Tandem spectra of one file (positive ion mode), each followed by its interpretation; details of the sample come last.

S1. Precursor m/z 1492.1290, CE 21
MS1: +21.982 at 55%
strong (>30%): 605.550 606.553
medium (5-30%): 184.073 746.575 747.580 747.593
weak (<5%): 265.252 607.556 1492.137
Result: Tentative composition C82H161N2O16P2+. This ion alone may not settle the call. Some main peaks are unassigned, so the spectrum may be mixed. Retention 7.9 min.

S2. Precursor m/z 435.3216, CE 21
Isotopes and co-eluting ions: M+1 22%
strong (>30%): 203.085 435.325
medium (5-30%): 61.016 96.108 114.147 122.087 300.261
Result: Candidate ion formulas, none certain: C25H43N2O4+ 0.48. Retention 8.1 min.

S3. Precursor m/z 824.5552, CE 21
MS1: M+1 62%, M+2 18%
strong (>30%): 765.483 [C41H75KO8P+ loss of C3H9N] 824.554 [precursor]
medium (5-30%): 162.956 [C2H5KO4P+] 184.073
weak (<5%): 603.534 [C39H71O4+] 641.489 766.485
Result: Likely the lipid PC 36:2 (C44H84NO8P, [M+K]+). This ion alone may not settle the call. Confidence 0.88. Retention 7.6 min.

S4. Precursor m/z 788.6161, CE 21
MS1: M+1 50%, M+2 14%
strong (>30%): 184.073 [C5H15NO4P+] 788.616 [precursor]
Result: Likely formula C44H86NO8P ([M+H]+, ion C44H87NO8P+). Confidence 0.90. Retention 8.0 min.

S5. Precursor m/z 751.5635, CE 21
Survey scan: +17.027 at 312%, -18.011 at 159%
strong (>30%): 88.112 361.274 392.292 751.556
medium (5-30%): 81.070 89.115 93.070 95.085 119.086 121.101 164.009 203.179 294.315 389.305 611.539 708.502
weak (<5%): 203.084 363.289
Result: No annotation. Retention 7.9 min.

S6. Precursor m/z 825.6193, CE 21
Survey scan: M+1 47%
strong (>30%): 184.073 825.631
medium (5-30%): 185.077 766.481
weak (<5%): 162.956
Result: Tentative composition C47H87NO8P+. Retention 7.9 min.

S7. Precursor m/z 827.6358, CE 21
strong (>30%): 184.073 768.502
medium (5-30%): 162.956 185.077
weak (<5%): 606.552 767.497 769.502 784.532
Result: Tentative composition C47H89NO8P+. The spectrum may be mixed. Retention 8.1 min.

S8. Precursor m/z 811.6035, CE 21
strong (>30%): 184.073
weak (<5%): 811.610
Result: [M+H]+ of PC 38:4, C46H84NO8P. The selected precursor is its M+1 isotope peak. Confidence 0.91. The spectrum may be mixed. Retention 8.0 min.

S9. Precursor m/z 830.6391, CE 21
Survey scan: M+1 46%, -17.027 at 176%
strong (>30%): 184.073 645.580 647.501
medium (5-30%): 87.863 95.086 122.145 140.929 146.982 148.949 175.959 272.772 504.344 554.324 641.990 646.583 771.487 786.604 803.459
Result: Unknown. Retention 7.7 min.

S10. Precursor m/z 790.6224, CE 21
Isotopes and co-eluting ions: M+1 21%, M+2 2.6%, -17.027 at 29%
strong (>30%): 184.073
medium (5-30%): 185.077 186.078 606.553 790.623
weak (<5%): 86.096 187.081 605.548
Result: Likely the lipid PC 36:1 (C44H86NO8P, [M+H]+). The selected precursor is its M+2 isotope peak. Confidence 0.88. Retention 8.0 min.

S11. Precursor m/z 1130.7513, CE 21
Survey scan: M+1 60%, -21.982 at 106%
strong (>30%): 1130.753 [precursor]
weak (<5%): 203.085 [C16H11+] 968.701 [C52H99NNaO13+]
Result: Tentatively CCCCCCCCCCC=CC(O)C(COC1OC(CO)C(OC2OC(CO)C(OC3OC(CO)C(O)C(O)C3O)C(O)C2O)C(O)C1O)NC(=O)CCCCCCCCCCCCCCCCCCCCCCCC or a related isomer (C58H109NO18, [M+Na]+). Class: Sphingolipids. This ion alone may not settle the call. Confidence 0.52. Retention 7.7 min.

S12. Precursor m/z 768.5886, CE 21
strong (>30%): 627.534 [C41H71O4+]
medium (5-30%): 184.073 [C5H15NO4P+] 341.305 [C21H41O3+]
weak (<5%): 203.084 203.180 628.538
Result: Tentative composition C44H83NO7P+. Class: Glycerophospholipids. This scan alone may not settle the call. Confidence 0.81. The spectrum may be mixed. Retention 7.6 min.

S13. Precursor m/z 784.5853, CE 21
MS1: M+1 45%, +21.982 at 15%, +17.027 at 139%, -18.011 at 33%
strong (>30%): 184.073 [C5H15NO4P+]
Result: Likely formula C44H82NO8P ([M+H]+, ion C44H83NO8P+). Confidence 0.91. Retention 7.8 min.

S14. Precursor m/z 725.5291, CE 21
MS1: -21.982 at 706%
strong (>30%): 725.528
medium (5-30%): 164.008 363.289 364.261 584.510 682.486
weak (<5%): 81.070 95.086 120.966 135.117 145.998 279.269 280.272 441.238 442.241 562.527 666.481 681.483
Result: The ion is C39H76NNaO7P+. The selected precursor is its M+1 isotope peak. Retention 7.8 min.

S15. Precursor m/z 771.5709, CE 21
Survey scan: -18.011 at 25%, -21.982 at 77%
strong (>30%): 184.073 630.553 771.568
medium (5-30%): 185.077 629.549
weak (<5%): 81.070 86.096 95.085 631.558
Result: The ion is C43H81NO8P+. The selected precursor is its M+1 isotope peak. Retention 7.7 min.

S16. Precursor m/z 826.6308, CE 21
strong (>30%): 184.073 [C5H15NO4P+] 767.498
medium (5-30%): 162.956 768.504
weak (<5%): 605.550 643.499
Result: Tentative composition C47H89NO8P+. This scan alone may not settle the call. Confidence 0.73. The spectrum may be mixed. Retention 8.0 min.

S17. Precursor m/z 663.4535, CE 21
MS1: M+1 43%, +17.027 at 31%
strong (>30%): 495.266 [C30H40O4P+] 551.328 [C34H48O4P+] 607.391 [C38H56O4P+ loss of C4H8] 663.453 [precursor]
medium (5-30%): 439.203 [C26H32O4P+]
weak (<5%): 496.268 552.331 608.394
Result: Likely Tris(2,4-di-tert-butylphenyl)phosphate, CC(C)(C)c1ccc(OP(=O)(Oc2ccc(C(C)(C)C)cc2C(C)(C)C)Oc2ccc(C(C)(C)C)cc2C(C)(C)C)c(C(C)(C)C)c1 (C42H63O4P, [M+H]+). Confidence 0.81. Retention 8.1 min.
Possible structures for C42H63O4P [M+H]+ (probability): Tris(2,4-di-tert-butylphenyl)phosphate, CC(C)(C)c1ccc(OP(=O)(Oc2ccc(C(C)(C)C)cc2C(C)(C)C)Oc2ccc(C(C)(C)C)cc2C(C)(C)C)c(C(C)(C)C)c1 (81%) | something else (19%)

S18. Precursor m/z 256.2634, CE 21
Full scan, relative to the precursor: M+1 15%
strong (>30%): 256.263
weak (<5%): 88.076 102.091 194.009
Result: Tentative composition C16H34NO+. Retention 7.7 min.

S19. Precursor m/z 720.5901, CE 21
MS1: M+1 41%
strong (>30%): 184.073 [C5H15NO4P+] 720.590 [precursor]
Result: Likely formula C40H82NO7P ([M+H]+, ion C40H83NO7P+). Confidence 0.72. Retention 8.0 min.

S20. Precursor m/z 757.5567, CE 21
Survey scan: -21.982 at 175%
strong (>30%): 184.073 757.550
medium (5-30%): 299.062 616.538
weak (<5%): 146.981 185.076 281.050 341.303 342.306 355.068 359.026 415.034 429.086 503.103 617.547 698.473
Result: The ion is C42H79NO8P+. The selected precursor is its M+1 isotope peak. Confidence 0.98. Retention 7.7 min.

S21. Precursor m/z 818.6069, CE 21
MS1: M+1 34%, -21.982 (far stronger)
strong (>30%): 184.073 [C5H15NO4P+] 633.580 [C41H77O4+] 635.536 [C36H76O6P+] 759.529
medium (5-30%): 86.097 [C5H12N+] 146.982 164.008 185.077 186.078 613.554 [C41H73O3+] 677.545 775.529
weak (<5%): 97.101 156.175 [C10H22N+] 369.335 429.091 634.586 655.562
Result: Tentative composition C48H85NO7P+. This spectrum alone may not be enough to confirm it. Confidence 0.71. Retention 8.1 min.

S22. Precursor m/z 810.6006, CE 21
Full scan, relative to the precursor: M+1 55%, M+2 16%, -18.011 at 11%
strong (>30%): 184.073 [C5H15NO4P+] 810.600 [precursor]
Result: Likely formula C46H84NO8P ([M+H]+, ion C46H85NO8P+). Confidence 0.90. Retention 7.6 min.

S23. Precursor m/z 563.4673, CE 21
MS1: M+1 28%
strong (>30%): 209.117 [C12H17O3+] 237.112 [C13H17O4+] 563.466 [precursor]
medium (5-30%): 293.175 [C17H25O4+] 507.403
weak (<5%): 181.049 265.179
Result: Tentative composition C35H63O5+. Confidence 0.52. Retention 7.7 min.

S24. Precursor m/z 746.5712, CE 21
strong (>30%): 184.073 [C5H15NO4P+]
medium (5-30%): 605.549 [C39H73O4+]
Result: Tentative composition C41H81NO8P+. Class: Glycerophospholipids. Confidence 0.89. The spectrum may be mixed. Retention 8.0 min.

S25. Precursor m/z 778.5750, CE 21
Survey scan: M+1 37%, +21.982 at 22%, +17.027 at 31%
strong (>30%): 387.289 [C25H39O3+] 778.574 [precursor]
medium (5-30%): 361.274 [C23H37O3+] 389.305 [C25H41O3+] 392.292 [C20H43NO4P+] 415.320 [C27H43O3+] 637.555 [C43H73O3+]
weak (<5%): 93.070 [C7H9+] 95.086 [C7H11+] 107.085 116.107 [C6H14NO+] 116.143 121.101 [C9H13+] 133.101 [C10H13+] 184.073 [C5H15NO4P+] 294.316 364.261 [C18H39NO4P+] 418.308 [C22H45NO4P+]
Result: Tentatively the lipid PE O-40:6 (C45H80NO7P, [M+H]+). Confidence 0.52. Retention 8.0 min.

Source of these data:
Species: Homo sapiens; human cytomegalovirus
Instrument: Thermo Orbitrap Exploris 240
Study design: Human foreskin fibroblasts infected with HCMV were treated with the viral DNA synthesis inhibitor phosphonoacetic acid or water vehicle. The study tests whether late viral gene expression is required for the increase in phosphatidylcholine lipids seen in infection.
Time: 72 hours post infection
Material: cultured primary fibroblast cells
Method: positive mode, reversed phase C18
Treatment: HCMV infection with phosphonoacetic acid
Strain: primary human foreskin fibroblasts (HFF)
Dose: 100 ug/mL
Study: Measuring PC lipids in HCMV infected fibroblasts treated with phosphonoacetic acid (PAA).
